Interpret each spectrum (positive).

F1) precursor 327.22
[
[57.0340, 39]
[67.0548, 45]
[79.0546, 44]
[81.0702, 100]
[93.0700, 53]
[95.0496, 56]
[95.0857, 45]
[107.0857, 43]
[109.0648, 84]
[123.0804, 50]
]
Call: Fragments with one fitting formula: 107.0857 C8H11+, 95.0857 C7H11+, 95.0496 C6H7O+, 93.0700 C7H9+, 81.0702 C6H9+, 79.0546 C6H7+, 67.0548 C5H7+, 57.0340 C3H5O+. No confident formula. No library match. Eluted at 171 s.

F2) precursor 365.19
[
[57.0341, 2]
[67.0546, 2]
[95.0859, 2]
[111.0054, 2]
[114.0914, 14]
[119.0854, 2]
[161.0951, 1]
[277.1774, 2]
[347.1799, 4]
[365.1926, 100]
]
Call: Fragments with one fitting formula: 119.0854 C9H11+, 95.0859 C7H11+, 67.0546 C5H7+, 57.0341 C3H5O+. No confident formula. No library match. Eluted at 172 s.

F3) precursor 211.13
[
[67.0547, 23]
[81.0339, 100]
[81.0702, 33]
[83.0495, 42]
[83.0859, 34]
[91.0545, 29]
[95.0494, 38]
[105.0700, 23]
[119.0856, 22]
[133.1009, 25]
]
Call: Fragments with one fitting formula: 83.0859 C6H11+. No confident formula. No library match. Eluted at 172 s.

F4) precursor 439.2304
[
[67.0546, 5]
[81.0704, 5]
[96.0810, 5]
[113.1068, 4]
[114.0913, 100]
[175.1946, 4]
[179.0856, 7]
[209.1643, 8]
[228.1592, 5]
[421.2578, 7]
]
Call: Fragments with one fitting formula: 96.0810 C6H10N+, 67.0546 C5H7+. No confident formula. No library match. Eluted at 172 s.

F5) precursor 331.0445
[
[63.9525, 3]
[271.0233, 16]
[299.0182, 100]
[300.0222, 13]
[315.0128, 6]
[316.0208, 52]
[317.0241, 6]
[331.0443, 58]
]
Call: No confident formula. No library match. Eluted at 173 s.

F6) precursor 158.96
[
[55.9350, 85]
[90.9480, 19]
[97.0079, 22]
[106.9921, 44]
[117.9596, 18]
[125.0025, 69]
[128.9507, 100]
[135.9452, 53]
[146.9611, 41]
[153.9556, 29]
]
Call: Likely inorganic or metal-containing ion. Confidence 0.80. Eluted at 174 s.

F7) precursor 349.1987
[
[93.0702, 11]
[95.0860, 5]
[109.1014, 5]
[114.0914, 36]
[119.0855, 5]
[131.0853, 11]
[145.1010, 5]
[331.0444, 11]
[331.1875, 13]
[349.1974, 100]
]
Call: Fragments with one fitting formula: 131.0853 C10H11+, 119.0855 C9H11+, 109.1014 C8H13+, 95.0860 C7H11+, 93.0702 C7H9+. No confident formula. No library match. Eluted at 174 s.

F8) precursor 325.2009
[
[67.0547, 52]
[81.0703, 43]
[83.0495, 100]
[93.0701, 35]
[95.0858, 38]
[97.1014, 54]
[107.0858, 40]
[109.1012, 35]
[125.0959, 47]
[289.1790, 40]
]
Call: Fragments with one fitting formula: 109.1012 C8H13+, 107.0858 C8H11+, 97.1014 C7H13+, 95.0858 C7H11+, 93.0701 C7H9+, 83.0495 C5H7O+, 81.0703 C6H9+, 67.0547 C5H7+. No confident formula. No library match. Eluted at 174 s.

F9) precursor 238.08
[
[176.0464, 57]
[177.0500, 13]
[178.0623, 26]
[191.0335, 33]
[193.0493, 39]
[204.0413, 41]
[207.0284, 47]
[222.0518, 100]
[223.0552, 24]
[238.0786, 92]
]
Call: Tentative composition C12H13O5+. What was isolated is the M+1 isotope of that ion. Confidence 0.71. Eluted at 174 s.

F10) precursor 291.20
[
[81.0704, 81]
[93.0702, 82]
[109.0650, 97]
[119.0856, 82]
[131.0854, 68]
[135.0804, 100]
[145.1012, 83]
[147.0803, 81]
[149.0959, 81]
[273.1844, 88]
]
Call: Fragments with one fitting formula: 81.0704 C6H9+. No confident formula. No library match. Eluted at 176 s.

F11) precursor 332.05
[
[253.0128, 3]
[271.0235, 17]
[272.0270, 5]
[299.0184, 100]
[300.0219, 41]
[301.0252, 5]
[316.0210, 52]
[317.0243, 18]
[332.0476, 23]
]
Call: Tentative composition C16H11O8+. What was isolated is the M+1 isotope of that ion. Confidence 0.64. Eluted at 176 s.

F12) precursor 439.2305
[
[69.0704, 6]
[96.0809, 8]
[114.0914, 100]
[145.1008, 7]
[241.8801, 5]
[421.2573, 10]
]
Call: Fragments with one fitting formula: 96.0809 C6H10N+, 69.0704 C5H9+. No confident formula. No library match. Eluted at 177 s.

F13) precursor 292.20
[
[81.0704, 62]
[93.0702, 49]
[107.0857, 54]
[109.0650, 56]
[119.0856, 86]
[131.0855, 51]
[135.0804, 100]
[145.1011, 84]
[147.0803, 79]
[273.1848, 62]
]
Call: The ion is C18H27O3+. What was isolated is the M+1 isotope of that ion. Confidence 0.98. Eluted at 177 s.

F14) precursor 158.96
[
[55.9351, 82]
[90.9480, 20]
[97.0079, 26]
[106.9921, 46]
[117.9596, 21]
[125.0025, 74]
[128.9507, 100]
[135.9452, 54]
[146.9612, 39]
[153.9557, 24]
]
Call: Likely inorganic or metal-containing ion. Confidence 0.80. Eluted at 177 s.

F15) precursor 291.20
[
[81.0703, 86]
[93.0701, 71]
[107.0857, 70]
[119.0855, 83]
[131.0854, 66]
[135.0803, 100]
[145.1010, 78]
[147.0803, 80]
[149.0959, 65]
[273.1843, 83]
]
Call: Fragments with one fitting formula: 81.0703 C6H9+. No confident formula. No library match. Eluted at 179 s.

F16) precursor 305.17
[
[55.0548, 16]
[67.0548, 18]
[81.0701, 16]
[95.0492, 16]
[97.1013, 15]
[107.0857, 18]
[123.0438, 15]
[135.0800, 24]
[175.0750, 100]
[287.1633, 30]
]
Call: Fragments with one fitting formula: 107.0857 C8H11+, 97.1013 C7H13+, 81.0701 C6H9+, 67.0548 C5H7+, 55.0548 C4H7+. No confident formula. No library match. Eluted at 179 s.

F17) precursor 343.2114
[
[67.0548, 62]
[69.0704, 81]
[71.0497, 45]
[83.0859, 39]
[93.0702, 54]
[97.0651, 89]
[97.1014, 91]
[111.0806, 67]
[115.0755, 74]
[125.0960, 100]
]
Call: Fragments with one fitting formula: 97.1014 C7H13+, 97.0651 C6H9O+, 93.0702 C7H9+, 83.0859 C6H11+, 71.0497 C4H7O+, 69.0704 C5H9+, 67.0548 C5H7+. No confident formula. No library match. Eluted at 182 s.

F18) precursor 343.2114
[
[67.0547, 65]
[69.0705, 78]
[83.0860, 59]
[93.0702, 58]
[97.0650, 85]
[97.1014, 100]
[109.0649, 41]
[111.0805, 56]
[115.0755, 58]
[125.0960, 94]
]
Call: Fragments with one fitting formula: 97.1014 C7H13+, 97.0650 C6H9O+, 93.0702 C7H9+, 83.0860 C6H11+, 69.0705 C5H9+, 67.0547 C5H7+. No confident formula. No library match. Eluted at 182 s.

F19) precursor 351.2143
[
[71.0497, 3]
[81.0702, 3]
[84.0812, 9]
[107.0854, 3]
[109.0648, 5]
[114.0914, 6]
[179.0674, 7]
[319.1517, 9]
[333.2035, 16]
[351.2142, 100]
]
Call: Fragments with one fitting formula: 107.0854 C8H11+, 84.0812 C5H10N+, 81.0702 C6H9+, 71.0497 C4H7O+. No confident formula. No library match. Eluted at 182 s.

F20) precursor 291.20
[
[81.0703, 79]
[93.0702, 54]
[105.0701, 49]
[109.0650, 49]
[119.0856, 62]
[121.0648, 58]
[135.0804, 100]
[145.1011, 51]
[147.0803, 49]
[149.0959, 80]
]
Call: Fragments with one fitting formula: 81.0703 C6H9+. No confident formula. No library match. Eluted at 183 s.

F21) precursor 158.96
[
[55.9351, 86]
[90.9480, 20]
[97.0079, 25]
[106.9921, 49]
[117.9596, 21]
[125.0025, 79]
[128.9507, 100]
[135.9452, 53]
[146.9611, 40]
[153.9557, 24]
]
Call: Likely inorganic or metal-containing ion. Confidence 0.80. Eluted at 183 s.

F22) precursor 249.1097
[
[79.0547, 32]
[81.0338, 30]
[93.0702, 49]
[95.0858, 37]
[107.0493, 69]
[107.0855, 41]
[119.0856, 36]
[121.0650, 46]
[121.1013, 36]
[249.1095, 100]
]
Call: Fragments with one fitting formula: 119.0856 C9H11+, 107.0855 C8H11+, 95.0858 C7H11+, 93.0702 C7H9+, 81.0338 C5H5O+, 79.0547 C6H7+. No confident formula. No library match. Eluted at 183 s.

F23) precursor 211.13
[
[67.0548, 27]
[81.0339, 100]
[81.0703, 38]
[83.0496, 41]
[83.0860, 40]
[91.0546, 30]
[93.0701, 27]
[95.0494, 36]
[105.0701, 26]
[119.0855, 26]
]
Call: Fragments with one fitting formula: 83.0860 C6H11+. No confident formula. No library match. Eluted at 184 s.

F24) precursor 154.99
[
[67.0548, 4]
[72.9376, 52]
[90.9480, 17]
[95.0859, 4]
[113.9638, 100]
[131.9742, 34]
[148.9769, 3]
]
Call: Likely inorganic or metal-containing ion. Confidence 0.80. Eluted at 184 s.

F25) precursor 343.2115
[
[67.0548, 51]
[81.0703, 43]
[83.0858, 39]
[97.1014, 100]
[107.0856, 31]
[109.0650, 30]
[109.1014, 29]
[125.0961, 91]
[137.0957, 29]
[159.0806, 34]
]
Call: Fragments with one fitting formula: 109.1014 C8H13+, 107.0856 C8H11+, 97.1014 C7H13+, 83.0858 C6H11+, 81.0703 C6H9+, 67.0548 C5H7+. No confident formula. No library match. Eluted at 185 s.

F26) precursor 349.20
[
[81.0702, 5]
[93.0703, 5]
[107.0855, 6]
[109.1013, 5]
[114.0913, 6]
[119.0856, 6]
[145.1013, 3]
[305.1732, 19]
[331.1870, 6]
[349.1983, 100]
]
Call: Fragments with one fitting formula: 119.0856 C9H11+, 109.1013 C8H13+, 107.0855 C8H11+, 93.0703 C7H9+, 81.0702 C6H9+. No confident formula. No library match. Eluted at 186 s.

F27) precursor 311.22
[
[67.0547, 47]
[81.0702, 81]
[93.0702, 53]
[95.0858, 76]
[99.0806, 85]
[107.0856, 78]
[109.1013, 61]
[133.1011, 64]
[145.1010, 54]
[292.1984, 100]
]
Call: Fragments with one fitting formula: 109.1013 C8H13+, 107.0856 C8H11+, 95.0858 C7H11+, 93.0702 C7H9+, 81.0702 C6H9+, 67.0547 C5H7+. No confident formula. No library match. Eluted at 186 s.

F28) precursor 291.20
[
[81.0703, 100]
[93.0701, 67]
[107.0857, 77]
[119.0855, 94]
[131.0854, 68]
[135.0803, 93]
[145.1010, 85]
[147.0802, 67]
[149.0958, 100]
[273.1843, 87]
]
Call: Fragments with one fitting formula: 81.0703 C6H9+. No confident formula. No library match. Eluted at 186 s.

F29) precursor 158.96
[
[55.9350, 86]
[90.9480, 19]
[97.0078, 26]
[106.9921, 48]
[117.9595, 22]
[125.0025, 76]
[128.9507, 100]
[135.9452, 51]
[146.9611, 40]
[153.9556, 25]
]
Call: Likely inorganic or metal-containing ion. Confidence 0.80. Eluted at 186 s.

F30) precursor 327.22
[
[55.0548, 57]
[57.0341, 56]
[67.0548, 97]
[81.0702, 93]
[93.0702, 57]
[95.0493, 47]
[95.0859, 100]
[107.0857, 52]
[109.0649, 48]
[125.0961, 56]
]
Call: Fragments with one fitting formula: 107.0857 C8H11+, 95.0859 C7H11+, 93.0702 C7H9+, 81.0702 C6H9+, 67.0548 C5H7+, 57.0341 C3H5O+, 55.0548 C4H7+. No confident formula. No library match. Eluted at 187 s.

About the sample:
Source: Euphorbiaceae
Acquired on: Q-Exactive Plus
Preparation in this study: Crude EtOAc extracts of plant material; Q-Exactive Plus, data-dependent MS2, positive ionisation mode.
Material: plant crude extract
Extract: ethyl acetate
Method: Q-Exactive Plus, ddMS2, positive mode
Setting: New Caledonia
Study: New Caledonian Euphorbiaceae part1
